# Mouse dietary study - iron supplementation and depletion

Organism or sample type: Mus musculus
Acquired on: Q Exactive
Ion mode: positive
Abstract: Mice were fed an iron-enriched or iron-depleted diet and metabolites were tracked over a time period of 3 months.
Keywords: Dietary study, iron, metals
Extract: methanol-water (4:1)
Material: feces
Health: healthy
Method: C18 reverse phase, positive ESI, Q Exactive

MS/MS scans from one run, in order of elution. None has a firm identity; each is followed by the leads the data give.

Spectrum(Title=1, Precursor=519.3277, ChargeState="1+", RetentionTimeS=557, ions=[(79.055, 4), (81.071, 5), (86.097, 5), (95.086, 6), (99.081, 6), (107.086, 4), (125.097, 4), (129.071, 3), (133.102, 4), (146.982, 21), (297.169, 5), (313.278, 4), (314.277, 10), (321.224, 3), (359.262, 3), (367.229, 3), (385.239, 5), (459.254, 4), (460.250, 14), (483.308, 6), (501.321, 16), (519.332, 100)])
Losses from the precursor: 2 H2O to 483.308. Fragments with one fitting formula: 133.102 C10H13+, 129.071 C10H9+, 125.097 C8H13O+, 107.086 C8H11+, 99.081 C6H11O+, 95.086 C7H11+, 86.097 C5H12N+, 81.071 C6H9+, 79.055 C6H7+.

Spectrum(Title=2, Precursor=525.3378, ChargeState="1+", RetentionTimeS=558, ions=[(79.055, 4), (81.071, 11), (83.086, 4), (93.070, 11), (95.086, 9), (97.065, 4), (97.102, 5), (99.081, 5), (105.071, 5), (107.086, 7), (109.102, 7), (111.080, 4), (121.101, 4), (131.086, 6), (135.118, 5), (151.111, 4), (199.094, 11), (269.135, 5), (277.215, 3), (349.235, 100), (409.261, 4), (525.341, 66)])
Fragments with one fitting formula: 131.086 C10H11+, 109.102 C8H13+, 107.086 C8H11+, 105.071 C8H9+, 95.086 C7H11+, 93.070 C7H9+, 81.071 C6H9+. Candidate ion formulas, none certain: C24H49N2O10+, score 0.30.

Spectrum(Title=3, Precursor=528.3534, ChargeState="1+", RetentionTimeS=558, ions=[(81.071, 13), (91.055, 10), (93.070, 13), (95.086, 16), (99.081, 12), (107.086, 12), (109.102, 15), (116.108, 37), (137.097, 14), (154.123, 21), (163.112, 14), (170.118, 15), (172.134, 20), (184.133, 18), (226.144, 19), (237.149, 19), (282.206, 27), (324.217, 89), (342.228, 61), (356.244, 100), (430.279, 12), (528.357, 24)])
Candidate ion formulas, none certain: C28H50NO8+, score 0.80. Assuming C28H50NO8+: assigned ions: 356.244 C19H34NO5+, 342.228 C18H32NO5+, 324.217 C18H30NO4+, 282.206 C16H28NO3+, 237.149 C14H21O3+, 226.144 C12H20NO3+, 184.133 C10H18NO2+, 172.134 C9H18NO2+, 170.118 C9H16NO2+, 163.112 C11H15O+, 154.123 C9H16NO+, 137.097 C9H13O+, 116.108 C6H14NO+, 109.102 C8H13+, 107.086 C8H11+, 99.081 C6H11O+, 95.086 C7H11+, 93.070 C7H9+, 91.055 C7H7+, 81.071 C6H9+.

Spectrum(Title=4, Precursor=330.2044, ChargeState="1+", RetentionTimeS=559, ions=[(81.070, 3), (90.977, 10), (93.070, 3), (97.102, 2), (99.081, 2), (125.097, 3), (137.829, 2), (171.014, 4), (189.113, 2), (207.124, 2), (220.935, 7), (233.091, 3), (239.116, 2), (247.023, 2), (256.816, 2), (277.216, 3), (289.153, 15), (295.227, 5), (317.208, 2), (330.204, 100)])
Ion formula C18H29NNaO3+; adduct and structure open. Another ion of the same compound would help confirm this.

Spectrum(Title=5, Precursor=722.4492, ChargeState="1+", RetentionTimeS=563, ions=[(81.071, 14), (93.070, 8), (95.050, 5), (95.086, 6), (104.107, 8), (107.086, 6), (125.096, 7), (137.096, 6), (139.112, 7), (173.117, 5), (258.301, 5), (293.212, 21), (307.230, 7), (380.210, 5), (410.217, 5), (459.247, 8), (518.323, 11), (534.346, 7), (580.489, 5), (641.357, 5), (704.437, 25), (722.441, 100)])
Fragments with one fitting formula: 107.086 C8H11+, 104.107 C5H14NO+, 95.086 C7H11+, 95.050 C6H7O+, 93.070 C7H9+, 81.071 C6H9+.

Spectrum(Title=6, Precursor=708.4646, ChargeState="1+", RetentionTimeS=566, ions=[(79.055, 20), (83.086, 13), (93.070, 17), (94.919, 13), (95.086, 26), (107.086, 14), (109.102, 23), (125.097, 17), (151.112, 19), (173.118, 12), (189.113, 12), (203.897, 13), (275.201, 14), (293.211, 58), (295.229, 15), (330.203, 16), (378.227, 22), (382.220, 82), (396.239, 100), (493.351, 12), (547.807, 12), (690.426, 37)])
Fragments with one fitting formula: 125.097 C8H13O+, 109.102 C8H13+, 107.086 C8H11+, 95.086 C7H11+, 93.070 C7H9+, 83.086 C6H11+, 79.055 C6H7+.

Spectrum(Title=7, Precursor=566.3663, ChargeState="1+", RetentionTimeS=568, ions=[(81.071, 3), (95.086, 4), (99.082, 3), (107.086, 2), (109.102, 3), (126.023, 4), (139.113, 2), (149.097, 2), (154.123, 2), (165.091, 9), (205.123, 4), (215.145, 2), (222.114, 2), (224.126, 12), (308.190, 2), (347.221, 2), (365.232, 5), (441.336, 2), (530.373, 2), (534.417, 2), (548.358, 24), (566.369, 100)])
Losses from the precursor: H2O to 548.358. Candidate ion formulas, none certain: C29H53NNaO8+, score 0.88. If right, neutral C29H53NO8, [M+Na]+. Assuming C29H53NNaO8+: main product ions: 548.358 C29H51NNaO7+, 530.373 C28H52NO8+, 441.336 C27H46NaO3+, 347.221 C19H32NaO4+, 224.126 C10H19NNaO3+, 222.114 C12H16NO3+, 215.145 C15H19O+, 205.123 C13H17O2+, 165.091 C10H13O2+, 154.123 C9H16NO+, 149.097 C10H13O+, 139.113 C9H15O+, 109.102 C8H13+, 107.086 C8H11+, 99.082 C6H11O+, 95.086 C7H11+, 81.071 C6H9+.

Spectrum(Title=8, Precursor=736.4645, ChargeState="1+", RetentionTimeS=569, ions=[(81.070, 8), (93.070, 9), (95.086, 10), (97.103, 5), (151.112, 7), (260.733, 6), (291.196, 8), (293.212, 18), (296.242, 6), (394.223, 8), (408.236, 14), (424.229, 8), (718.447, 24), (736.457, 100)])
Fragments with one fitting formula: 95.086 C7H11+, 93.070 C7H9+, 81.070 C6H9+.

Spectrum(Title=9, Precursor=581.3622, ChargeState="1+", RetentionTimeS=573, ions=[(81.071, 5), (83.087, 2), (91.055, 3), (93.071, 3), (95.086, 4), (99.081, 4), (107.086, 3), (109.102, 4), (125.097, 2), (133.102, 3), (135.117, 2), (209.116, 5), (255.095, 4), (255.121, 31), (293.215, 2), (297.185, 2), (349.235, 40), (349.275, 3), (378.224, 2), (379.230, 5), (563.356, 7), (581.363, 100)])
Fragments with one fitting formula: 133.102 C10H13+, 125.097 C8H13O+, 109.102 C8H13+, 107.086 C8H11+, 99.081 C6H11O+, 95.086 C7H11+, 93.071 C7H9+, 91.055 C7H7+, 81.071 C6H9+.

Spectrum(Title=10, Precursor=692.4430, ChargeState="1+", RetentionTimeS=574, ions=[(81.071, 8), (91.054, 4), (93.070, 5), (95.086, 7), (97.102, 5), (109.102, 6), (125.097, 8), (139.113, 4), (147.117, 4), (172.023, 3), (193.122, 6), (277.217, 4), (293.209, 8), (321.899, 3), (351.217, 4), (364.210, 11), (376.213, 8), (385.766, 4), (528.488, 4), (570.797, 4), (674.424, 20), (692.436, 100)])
Fragments with one fitting formula: 147.117 C11H15+, 125.097 C8H13O+, 109.102 C8H13+, 97.102 C7H13+, 95.086 C7H11+, 93.070 C7H9+, 91.054 C7H7+, 81.071 C6H9+.

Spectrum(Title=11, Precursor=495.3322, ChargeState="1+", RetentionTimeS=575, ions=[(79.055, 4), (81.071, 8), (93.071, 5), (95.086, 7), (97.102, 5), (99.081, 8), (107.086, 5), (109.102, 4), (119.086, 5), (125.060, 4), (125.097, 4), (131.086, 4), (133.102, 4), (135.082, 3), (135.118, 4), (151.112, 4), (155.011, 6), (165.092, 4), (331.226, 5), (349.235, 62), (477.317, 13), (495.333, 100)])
Fragments with one fitting formula: 135.118 C10H15+, 135.082 C9H11O+, 133.102 C10H13+, 131.086 C10H11+, 125.097 C8H13O+, 119.086 C9H11+, 109.102 C8H13+, 107.086 C8H11+, 99.081 C6H11O+, 97.102 C7H13+, 95.086 C7H11+, 93.071 C7H9+, 81.071 C6H9+, 79.055 C6H7+.

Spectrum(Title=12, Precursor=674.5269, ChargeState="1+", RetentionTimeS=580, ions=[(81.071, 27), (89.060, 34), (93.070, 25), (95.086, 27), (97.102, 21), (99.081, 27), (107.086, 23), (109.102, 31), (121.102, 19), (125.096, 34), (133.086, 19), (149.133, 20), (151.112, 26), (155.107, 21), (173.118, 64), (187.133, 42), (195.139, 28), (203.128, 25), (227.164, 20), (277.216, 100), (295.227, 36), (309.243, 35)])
Fragments with one fitting formula: 149.133 C11H17+, 121.102 C9H13+, 109.102 C8H13+, 107.086 C8H11+, 99.081 C6H11O+, 97.102 C7H13+, 95.086 C7H11+, 93.070 C7H9+, 89.060 C4H9O2+, 81.071 C6H9+.

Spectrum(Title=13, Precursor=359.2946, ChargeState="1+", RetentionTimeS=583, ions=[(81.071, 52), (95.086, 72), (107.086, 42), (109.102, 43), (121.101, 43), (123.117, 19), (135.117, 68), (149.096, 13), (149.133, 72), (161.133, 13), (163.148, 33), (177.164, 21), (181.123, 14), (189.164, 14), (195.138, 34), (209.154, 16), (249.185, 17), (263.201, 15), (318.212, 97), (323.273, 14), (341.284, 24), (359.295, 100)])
[M+H-H2O]+ of C24H40O3; best candidate, uncertain: Lithocholic acid, CC(CCC(=O)O)C1CCC2C3CCC4CC(O)CCC4(C)C3CCC12C.
Fragment ions: 81.071 C6H9+ | 95.086 C7H11+ | 107.086 C8H11+ | 109.102 C8H13+ | 121.101 C9H13+ | 123.117 C9H15+ | 135.117 C10H15+ | 149.096 C10H13O+ | 149.133 C11H17+ | 161.133 C12H17+ | 163.148 C12H19+ | 177.164 C13H21+ | 181.123 C11H17O2+ | 189.164 C14H21+ | 195.138 C12H19O2+ | 209.154 C13H21O2+ | 249.185 C16H25O2+ | 263.201 C17H27O2+ (C7H12 lost) | 323.273 C24H35+ (2 H2O lost) | 341.284 C24H37O+ (H2O lost) | 359.295 precursor
Structure candidates for C24H40O3 [M+H-H2O]+, most likely first: Lithocholic acid, CC(CCC(=O)O)C1CCC2C3CCC4CC(O)CCC4(C)C3CCC12C: 0.59 | CC(CCC(=O)O)C1CCC2C3CCC4CCCC(O)C4(C)C3CCC12C: 0.04 | 7alpha-Hydroxy-5beta-cholan-24-oic Acid, CC(CCC(=O)O)C1CCC2C3C(O)CC4CCCCC4(C)C3CCC12C: 0.03 | other: 0.34

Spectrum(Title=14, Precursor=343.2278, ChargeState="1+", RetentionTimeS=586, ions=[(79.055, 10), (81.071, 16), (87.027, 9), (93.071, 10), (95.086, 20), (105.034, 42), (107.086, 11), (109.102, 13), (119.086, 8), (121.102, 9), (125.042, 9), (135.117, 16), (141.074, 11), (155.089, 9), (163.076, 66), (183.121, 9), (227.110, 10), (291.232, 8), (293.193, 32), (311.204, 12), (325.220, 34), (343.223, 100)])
Fragments with one fitting formula: 135.117 C10H15+, 121.102 C9H13+, 119.086 C9H11+, 109.102 C8H13+, 107.086 C8H11+, 95.086 C7H11+, 93.071 C7H9+, 81.071 C6H9+, 79.055 C6H7+.

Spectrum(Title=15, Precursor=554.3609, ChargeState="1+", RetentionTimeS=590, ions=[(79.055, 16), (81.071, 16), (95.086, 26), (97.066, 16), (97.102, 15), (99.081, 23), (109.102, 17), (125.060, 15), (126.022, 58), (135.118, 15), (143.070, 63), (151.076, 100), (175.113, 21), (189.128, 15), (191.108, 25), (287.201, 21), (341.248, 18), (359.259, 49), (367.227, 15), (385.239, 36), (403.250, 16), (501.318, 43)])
Fragments with one fitting formula: 135.118 C10H15+, 125.060 C7H9O2+, 109.102 C8H13+, 99.081 C6H11O+, 97.102 C7H13+, 97.066 C6H9O+, 95.086 C7H11+, 81.071 C6H9+, 79.055 C6H7+.

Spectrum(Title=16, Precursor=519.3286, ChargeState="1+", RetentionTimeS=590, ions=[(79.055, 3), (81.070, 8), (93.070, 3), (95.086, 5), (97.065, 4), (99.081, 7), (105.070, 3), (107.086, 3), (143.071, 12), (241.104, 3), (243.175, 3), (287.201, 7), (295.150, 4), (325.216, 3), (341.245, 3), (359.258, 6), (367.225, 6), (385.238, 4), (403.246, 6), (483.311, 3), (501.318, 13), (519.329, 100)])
Losses from the precursor: H2O to 501.318, 2 H2O to 483.311. Candidate ion formulas, none certain: C25H47N2O9+, score 0.81. If right, neutral C25H46N2O9, [M+H]+. Assuming C25H47N2O9+: peaks explained: 501.318 C25H45N2O8+, 483.311 C25H43N2O7+, 403.246 C19H35N2O7+, 385.238 C24H33O4+, 359.258 C23H35O3+, 341.245 C18H33N2O4+, 325.216 C22H29O2+, 295.150 C11H23N2O7+, 243.175 C17H23O+, 241.104 C7H17N2O7+, 143.071 C7H11O3+, 107.086 C8H11+, 105.070 C8H9+, 99.081 C6H11O+, 97.065 C6H9O+, 95.086 C7H11+, 93.070 C7H9+, 81.070 C6H9+, 79.055 C6H7+.

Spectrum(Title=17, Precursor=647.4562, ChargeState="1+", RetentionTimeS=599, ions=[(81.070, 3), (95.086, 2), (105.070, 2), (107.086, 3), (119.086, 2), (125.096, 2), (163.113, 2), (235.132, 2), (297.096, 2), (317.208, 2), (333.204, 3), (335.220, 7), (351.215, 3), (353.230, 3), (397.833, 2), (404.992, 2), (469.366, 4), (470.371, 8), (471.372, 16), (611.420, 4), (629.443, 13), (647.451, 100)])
Fragments with one fitting formula: 163.113 C11H15O+, 119.086 C9H11+, 107.086 C8H11+, 105.070 C8H9+, 95.086 C7H11+, 81.070 C6H9+.

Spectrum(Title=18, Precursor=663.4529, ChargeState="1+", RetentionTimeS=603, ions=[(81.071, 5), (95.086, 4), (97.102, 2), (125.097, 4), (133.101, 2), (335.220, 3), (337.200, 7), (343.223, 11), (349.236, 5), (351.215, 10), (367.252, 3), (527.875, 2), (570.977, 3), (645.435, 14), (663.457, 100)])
Fragments with one fitting formula: 133.101 C10H13+, 125.097 C8H13O+, 97.102 C7H13+, 95.086 C7H11+, 81.071 C6H9+.

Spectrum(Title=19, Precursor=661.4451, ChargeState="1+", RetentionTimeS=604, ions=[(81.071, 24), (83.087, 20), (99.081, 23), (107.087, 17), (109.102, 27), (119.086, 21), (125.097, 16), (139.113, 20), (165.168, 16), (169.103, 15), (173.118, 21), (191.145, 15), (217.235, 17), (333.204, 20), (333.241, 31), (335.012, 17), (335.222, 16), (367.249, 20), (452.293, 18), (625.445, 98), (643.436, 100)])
Losses from the precursor: H2O to 643.436. Fragments with one fitting formula: 173.118 C9H17O3+, 139.113 C9H15O+, 125.097 C8H13O+, 119.086 C9H11+, 109.102 C8H13+, 99.081 C6H11O+, 83.087 C6H11+, 81.071 C6H9+.

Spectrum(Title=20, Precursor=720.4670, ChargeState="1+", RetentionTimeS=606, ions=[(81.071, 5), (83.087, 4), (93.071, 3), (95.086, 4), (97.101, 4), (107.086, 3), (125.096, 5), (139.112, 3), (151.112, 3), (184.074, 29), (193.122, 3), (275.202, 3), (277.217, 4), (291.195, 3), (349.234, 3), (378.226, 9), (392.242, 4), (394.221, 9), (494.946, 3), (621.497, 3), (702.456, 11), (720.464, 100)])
Candidate ion formulas, none certain: C38H67NNaO10+, score 0.77. If right, neutral C38H67NO10, [M+Na]+. Assuming C38H67NNaO10+: fragments: 702.456 C38H65NNaO9+, 394.221 C19H33NNaO6+, 392.242 C20H35NNaO5+, 378.226 C19H33NNaO5+, 291.195 C16H28NaO3+, 277.217 C18H29O2+, 275.202 C18H27O2+, 193.122 C10H18NaO2+, 184.074 C10H11NNaO+, 151.112 C10H15O+, 139.112 C9H15O+, 125.096 C8H13O+, 107.086 C8H11+, 97.101 C7H13+, 95.086 C7H11+, 93.071 C7H9+, 83.087 C6H11+, 81.071 C6H9+.

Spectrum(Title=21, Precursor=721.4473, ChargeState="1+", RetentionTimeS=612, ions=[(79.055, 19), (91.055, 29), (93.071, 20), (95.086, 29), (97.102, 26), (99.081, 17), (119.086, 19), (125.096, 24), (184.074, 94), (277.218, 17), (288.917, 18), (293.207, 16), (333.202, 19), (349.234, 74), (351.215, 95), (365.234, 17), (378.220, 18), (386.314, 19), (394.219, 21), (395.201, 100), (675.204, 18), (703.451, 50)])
Fragments with one fitting formula: 119.086 C9H11+, 99.081 C6H11O+, 97.102 C7H13+, 95.086 C7H11+, 93.071 C7H9+, 91.055 C7H7+, 79.055 C6H7+.

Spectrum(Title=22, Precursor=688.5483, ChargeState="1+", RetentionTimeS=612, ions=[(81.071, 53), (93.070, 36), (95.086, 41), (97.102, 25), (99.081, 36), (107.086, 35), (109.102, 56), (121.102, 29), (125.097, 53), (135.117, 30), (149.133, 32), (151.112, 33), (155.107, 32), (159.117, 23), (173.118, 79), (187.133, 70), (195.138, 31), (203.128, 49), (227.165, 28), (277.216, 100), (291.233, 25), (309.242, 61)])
Fragments with one fitting formula: 159.117 C12H15+, 155.107 C9H15O2+, 149.133 C11H17+, 135.117 C10H15+, 125.097 C8H13O+, 121.102 C9H13+, 109.102 C8H13+, 107.086 C8H11+, 99.081 C6H11O+, 97.102 C7H13+, 95.086 C7H11+, 93.070 C7H9+, 81.071 C6H9+. Candidate ion formulas, none certain: C42H74NO6+, score 0.27.
